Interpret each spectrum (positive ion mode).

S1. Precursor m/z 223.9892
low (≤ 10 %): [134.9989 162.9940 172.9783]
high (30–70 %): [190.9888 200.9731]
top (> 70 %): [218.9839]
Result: Likely metal adduct ion. Observed at 0.2 min.

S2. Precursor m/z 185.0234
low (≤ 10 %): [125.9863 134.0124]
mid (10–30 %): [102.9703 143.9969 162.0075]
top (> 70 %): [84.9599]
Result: Reads as calcium adduct ion (CaC5H9N2O3+). Observed at 0.2 min.

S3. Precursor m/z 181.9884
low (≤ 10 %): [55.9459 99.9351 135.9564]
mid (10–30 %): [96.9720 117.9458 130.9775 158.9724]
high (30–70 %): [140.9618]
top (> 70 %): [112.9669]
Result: Likely inorganic or metal-containing ion. Observed at 0.2 min.

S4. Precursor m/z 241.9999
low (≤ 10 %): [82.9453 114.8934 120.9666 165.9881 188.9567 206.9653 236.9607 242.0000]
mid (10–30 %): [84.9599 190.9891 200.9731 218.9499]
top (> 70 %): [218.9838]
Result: Likely inorganic or metal-containing ion. Observed at 0.2 min.

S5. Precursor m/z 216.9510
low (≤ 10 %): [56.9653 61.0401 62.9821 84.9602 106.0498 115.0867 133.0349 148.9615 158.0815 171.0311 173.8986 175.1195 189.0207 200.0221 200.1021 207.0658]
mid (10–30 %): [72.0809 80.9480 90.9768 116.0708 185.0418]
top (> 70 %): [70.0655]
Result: Likely inorganic or metal-containing ion. A better scan would help confirm this. Observed at 0.2 min.

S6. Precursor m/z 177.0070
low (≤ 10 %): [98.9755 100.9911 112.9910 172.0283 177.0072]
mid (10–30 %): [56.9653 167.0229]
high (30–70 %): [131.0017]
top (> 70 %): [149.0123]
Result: Reads as calcium adduct ion (CaC4H9O5+). Observed at 0.2 min.

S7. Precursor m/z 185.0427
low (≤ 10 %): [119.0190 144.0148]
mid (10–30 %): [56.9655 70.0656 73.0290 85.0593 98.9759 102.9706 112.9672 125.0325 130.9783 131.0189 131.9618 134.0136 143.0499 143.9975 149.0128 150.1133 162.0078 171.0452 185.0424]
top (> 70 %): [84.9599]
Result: No confident formula. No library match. Observed at 0.3 min.

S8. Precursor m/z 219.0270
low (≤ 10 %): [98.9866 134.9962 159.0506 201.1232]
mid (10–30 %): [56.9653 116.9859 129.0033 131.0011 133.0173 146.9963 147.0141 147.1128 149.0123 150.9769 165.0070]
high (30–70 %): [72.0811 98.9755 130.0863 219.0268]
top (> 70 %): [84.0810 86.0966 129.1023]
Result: No confident formula. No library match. Observed at 0.3 min.

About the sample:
Organism: Homo sapiens
MS platform: Q Exactive
Sample: material: skin swab
Title: Pharm vs Control Skin study
Tags: Skin, Metabolomics, Drugs
Accession: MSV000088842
